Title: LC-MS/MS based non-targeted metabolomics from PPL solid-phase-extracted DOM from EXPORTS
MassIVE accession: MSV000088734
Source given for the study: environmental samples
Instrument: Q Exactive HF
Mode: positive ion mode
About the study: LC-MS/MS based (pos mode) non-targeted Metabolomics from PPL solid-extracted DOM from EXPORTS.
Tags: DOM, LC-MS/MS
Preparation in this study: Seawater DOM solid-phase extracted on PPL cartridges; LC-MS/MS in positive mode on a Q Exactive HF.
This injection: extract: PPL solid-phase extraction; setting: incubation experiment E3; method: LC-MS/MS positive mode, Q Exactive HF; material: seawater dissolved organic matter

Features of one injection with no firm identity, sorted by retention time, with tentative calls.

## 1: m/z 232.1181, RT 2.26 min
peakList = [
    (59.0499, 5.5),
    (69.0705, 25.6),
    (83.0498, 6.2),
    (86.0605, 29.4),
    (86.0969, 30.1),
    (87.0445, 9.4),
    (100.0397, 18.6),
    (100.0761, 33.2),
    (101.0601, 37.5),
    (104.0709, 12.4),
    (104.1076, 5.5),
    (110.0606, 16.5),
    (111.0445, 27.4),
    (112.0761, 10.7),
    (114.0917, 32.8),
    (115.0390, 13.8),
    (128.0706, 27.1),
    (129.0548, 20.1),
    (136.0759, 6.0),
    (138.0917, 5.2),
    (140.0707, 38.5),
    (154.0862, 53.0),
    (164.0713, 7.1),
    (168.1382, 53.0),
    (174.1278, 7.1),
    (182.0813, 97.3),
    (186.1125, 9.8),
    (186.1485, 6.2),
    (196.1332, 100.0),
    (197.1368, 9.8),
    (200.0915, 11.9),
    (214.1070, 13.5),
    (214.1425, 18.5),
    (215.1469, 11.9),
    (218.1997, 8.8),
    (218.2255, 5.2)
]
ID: Likely formula C10H17NO5 ([M+H]+, ion C10H18NO5+). Class: Carboxylic acids and derivatives. Confidence 0.98.
Peak assignments: 59.0499 C3H7O+; 69.0705 C5H9+; 83.0498 C5H7O+; 86.0605 C4H8NO+; 86.0969 C5H12N+; 87.0445 C4H7O2+; 100.0397 C4H6NO2+; 100.0761 C5H10NO+; 101.0601 C5H9O2+; 104.0709 C4H10NO2+; 104.1076 C5H14NO+; 110.0606 C6H8NO+; 111.0445 C6H7O2+; 112.0761 C6H10NO+; 114.0917 C6H12NO+; 115.0390 C5H7O3+; 128.0706 C6H10NO2+; 129.0548 C6H9O3+; 136.0759 C8H10NO+; 138.0917 C8H12NO+; 140.0707 C7H10NO2+; 154.0862 C8H12NO2+; 164.0713 C9H10NO2+; 182.0813 C9H12NO3+; 186.1125 C9H16NO3+; 200.0915 C9H14NO4+; 214.1070 C10H16NO4+

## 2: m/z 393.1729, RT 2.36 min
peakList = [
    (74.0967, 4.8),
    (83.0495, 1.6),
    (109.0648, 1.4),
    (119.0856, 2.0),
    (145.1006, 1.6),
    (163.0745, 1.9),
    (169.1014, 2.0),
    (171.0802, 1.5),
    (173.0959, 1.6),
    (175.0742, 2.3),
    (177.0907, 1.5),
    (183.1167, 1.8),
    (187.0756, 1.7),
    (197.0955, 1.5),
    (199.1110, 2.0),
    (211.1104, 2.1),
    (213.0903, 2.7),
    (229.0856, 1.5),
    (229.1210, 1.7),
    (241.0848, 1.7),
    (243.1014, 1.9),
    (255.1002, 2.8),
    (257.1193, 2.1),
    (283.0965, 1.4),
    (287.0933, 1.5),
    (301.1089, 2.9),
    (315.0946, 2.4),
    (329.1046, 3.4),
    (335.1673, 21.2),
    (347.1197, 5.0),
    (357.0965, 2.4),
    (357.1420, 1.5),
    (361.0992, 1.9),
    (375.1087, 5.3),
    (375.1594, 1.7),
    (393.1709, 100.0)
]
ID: Small ions: 169.1014 C13H13+, 119.0856 C9H11+, 109.0648 C7H9O+, 83.0495 C5H7O+, 74.0967 C4H12N+. No confident formula. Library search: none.

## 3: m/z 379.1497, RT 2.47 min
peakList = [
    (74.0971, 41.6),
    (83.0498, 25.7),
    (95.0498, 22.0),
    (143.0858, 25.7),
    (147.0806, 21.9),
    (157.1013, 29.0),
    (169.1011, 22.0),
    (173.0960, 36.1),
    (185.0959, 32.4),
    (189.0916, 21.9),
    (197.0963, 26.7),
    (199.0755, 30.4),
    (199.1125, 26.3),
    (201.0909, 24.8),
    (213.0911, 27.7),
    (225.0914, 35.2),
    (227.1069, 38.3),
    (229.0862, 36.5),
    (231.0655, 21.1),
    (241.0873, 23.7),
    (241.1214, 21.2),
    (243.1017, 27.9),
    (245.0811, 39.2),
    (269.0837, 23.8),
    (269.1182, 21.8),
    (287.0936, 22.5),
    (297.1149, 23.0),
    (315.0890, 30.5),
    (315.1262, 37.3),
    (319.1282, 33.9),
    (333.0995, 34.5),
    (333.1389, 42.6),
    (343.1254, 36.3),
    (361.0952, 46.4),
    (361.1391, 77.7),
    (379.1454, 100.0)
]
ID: Losses from the precursor: H2O to 361.1391. Small ions: 157.1013 C12H13+, 143.0858 C11H11+, 95.0498 C6H7O+, 83.0498 C5H7O+, 74.0971 C4H12N+. No confident formula. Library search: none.

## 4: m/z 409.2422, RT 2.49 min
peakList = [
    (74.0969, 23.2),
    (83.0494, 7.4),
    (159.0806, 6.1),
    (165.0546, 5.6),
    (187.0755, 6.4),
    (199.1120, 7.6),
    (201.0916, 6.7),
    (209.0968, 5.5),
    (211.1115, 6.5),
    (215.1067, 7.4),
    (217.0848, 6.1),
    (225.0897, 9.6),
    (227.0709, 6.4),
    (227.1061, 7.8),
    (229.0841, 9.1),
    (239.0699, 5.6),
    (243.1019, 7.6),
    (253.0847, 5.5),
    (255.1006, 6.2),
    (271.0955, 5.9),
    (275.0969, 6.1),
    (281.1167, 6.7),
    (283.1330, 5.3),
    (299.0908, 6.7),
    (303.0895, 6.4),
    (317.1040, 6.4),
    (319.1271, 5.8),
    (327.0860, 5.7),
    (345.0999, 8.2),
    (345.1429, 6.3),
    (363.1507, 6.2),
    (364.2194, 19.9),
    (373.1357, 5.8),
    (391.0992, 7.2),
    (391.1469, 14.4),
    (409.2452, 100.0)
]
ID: The ion is C18H34N4NaO5+. This ion alone may not settle the call.

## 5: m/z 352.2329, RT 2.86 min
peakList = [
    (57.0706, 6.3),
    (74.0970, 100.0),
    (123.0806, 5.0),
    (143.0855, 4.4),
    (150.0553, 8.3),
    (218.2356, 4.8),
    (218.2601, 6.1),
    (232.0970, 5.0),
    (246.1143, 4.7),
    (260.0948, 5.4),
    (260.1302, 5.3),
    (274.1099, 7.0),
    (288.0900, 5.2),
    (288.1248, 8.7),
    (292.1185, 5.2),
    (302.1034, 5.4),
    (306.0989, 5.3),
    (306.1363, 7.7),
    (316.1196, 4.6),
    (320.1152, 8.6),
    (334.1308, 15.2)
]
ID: Ion formula probably C16H34NO7+. This spectrum alone may not be enough to confirm it. Confidence 0.70.
Peak assignments: 57.0706 C4H9+; 123.0806 C8H11O+; 143.0855 C11H11+; 150.0553 C8H8NO2+

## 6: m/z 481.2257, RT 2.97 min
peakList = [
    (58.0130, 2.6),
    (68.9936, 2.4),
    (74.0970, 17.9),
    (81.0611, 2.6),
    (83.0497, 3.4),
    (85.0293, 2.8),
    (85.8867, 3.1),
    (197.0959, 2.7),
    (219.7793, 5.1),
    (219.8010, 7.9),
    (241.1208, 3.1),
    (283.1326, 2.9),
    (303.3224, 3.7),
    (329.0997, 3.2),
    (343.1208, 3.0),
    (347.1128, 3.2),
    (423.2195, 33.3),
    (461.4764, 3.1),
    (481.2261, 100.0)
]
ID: Small ions: 83.0497 C5H7O+, 74.0970 C4H12N+. No confident formula. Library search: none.

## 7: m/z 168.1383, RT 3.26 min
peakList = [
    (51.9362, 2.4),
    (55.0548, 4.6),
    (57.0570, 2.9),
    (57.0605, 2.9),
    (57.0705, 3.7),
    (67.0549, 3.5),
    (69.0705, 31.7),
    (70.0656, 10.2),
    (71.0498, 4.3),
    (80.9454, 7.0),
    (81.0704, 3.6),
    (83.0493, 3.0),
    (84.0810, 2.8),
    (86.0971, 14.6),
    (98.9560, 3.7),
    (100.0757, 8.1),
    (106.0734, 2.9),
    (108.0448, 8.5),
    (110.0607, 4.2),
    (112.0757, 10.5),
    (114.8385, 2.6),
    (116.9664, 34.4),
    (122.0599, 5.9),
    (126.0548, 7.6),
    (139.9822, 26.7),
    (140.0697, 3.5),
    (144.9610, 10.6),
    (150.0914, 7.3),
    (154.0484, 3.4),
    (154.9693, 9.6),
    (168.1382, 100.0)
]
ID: The ion is C10H18NO+.

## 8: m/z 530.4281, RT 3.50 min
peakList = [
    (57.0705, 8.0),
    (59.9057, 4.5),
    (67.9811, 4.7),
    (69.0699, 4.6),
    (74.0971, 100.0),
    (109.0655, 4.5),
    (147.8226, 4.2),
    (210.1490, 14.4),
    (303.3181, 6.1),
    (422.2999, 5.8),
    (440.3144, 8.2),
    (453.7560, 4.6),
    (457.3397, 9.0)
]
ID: Small ions: 74.0971 C4H12N+, 57.0705 C4H9+. No confident formula. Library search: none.

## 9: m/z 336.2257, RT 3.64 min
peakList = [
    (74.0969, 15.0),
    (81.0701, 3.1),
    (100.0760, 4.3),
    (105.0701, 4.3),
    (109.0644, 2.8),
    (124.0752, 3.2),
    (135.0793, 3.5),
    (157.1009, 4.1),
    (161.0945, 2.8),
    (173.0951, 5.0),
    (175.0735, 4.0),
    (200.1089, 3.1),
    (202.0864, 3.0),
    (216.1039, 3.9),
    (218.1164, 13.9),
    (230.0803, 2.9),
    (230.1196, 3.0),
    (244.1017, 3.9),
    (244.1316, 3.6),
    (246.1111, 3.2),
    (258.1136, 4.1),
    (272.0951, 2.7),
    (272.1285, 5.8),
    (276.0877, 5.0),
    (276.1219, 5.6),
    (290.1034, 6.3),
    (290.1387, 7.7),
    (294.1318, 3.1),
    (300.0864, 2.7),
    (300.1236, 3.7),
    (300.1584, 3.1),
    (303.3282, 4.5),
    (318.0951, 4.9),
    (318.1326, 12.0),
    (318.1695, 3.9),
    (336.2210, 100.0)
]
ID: Small ions: 105.0701 C8H9+, 100.0760 C5H10NO+, 81.0701 C6H9+, 74.0969 C4H12N+. No confident formula. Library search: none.

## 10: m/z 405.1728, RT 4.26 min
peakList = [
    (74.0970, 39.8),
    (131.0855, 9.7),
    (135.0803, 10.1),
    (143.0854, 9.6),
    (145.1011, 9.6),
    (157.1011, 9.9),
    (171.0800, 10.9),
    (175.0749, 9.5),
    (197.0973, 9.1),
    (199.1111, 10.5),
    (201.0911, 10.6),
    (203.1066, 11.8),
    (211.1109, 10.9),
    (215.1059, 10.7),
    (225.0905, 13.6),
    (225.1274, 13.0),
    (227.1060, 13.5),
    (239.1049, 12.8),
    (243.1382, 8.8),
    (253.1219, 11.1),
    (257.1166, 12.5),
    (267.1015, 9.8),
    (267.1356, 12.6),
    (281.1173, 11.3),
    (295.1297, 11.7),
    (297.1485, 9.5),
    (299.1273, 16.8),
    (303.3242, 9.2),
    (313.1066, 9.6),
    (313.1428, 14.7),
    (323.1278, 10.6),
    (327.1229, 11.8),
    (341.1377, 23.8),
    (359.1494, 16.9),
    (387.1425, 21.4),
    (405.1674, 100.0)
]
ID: Small ions: 131.0855 C10H11+, 74.0970 C4H12N+. No confident formula. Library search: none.

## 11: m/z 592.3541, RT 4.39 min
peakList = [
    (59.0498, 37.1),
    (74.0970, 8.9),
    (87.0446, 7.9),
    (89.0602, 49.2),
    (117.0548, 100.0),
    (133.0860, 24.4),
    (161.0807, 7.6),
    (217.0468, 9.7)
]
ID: [M+NH4]+ of C25H50O14, probably COC(=O)COCCOCCOCCOCCOCCOCCOCCOCCOCCOCCOCCO. Class: Carboxylic acids and derivatives. Confidence 0.72.
Peak assignments: 59.0498 C3H7O+; 87.0446 C4H7O2+; 89.0602 C4H9O2+ from *CCOCCO; 117.0548 C5H9O3+; 133.0860 C6H13O3+ from *CCOCCOCCO; 161.0807 C7H13O4+
Chance of each structure for C25H50O14 [M+NH4]+: COC(=O)COCCOCCOCCOCCOCCOCCOCCOCCOCCOCCOCCO: 72%; something else: 28%

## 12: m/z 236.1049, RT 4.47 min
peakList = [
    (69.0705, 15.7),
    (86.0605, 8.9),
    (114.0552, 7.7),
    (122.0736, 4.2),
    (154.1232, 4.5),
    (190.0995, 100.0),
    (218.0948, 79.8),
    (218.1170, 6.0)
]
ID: Ion formula probably C11H19KNO2+. This ion alone may not settle the call. Confidence 0.72.
Peak assignments: 69.0705 C5H9+; 86.0605 C4H8NO+; 114.0552 C5H8NO2+; 154.1232 C9H16NO+; 190.0995 C10H17KN+; 218.0948 C11H17KNO+

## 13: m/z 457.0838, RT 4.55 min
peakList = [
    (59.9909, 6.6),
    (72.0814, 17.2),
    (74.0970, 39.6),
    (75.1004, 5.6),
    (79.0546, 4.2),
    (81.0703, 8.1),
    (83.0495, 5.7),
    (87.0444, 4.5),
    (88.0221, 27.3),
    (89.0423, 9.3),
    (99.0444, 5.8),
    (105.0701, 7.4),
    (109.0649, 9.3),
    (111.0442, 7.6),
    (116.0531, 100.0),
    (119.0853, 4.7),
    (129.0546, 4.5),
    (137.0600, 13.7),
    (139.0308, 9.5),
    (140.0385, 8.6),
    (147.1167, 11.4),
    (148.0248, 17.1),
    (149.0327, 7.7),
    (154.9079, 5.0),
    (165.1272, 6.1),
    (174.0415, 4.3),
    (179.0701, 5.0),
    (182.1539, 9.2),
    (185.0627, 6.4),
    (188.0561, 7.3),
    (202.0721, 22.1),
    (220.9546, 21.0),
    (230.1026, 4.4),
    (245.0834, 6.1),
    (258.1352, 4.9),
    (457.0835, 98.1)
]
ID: Small ions: 111.0442 C6H7O2+, 109.0649 C7H9O+, 105.0701 C8H9+, 99.0444 C5H7O2+, 83.0495 C5H7O+, 81.0703 C6H9+, 74.0970 C4H12N+, 72.0814 C4H10N+. No confident formula. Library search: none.

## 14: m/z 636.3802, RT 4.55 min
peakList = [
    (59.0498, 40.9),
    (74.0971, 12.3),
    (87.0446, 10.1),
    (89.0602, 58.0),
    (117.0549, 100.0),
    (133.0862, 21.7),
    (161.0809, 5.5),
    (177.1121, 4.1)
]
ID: [M+NH4]+ of C27H54O15, probably COC(=O)COCCOCCOCCOCCOCCOCCOCCOCCOCCOCCOCCOCCO. Class: Carboxylic acids and derivatives. Confidence 0.73.
Peak assignments: 59.0498 C3H7O+; 87.0446 C4H7O2+; 89.0602 C4H9O2+ from *CCOCCO; 117.0549 C5H9O3+; 133.0862 C6H13O3+ from *CCOCCOCCO; 161.0809 C7H13O4+; 177.1121 C8H17O4+ from *CCOCCOCCOCCO
Chance of each structure for C27H54O15 [M+NH4]+: COC(=O)COCCOCCOCCOCCOCCOCCOCCOCCOCCOCCOCCOCCO: 73%; O=C(O)CCOCCOCCOCCOCCOCCOCCOCCOCCOCCOCCOCCOCCO: 6%; something else: 21%

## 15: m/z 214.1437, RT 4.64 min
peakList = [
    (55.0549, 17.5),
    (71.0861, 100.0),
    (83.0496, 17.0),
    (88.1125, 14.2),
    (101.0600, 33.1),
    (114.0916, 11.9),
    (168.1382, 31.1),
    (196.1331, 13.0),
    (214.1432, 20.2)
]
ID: Likely formula C11H19NO3 ([M+H]+, ion C11H20NO3+). Confidence 0.88.
Peak assignments: 55.0549 C4H7+; 71.0861 C5H11+; 83.0496 C5H7O+; 88.1125 C5H14N+; 101.0600 C5H9O2+; 114.0916 C6H12NO+; 168.1382 C10H18NO+; 196.1331 C11H18NO2+; 214.1432 C11H20NO3+ precursor
Chance of each structure for C11H19NO3 [M+H]+: CCC(C)CNC(=O)CC=CCC(=O)O (in silico): 7%; CCCCCNC(=O)CC=CCC(=O)O (in silico): 4%; something else: 89%
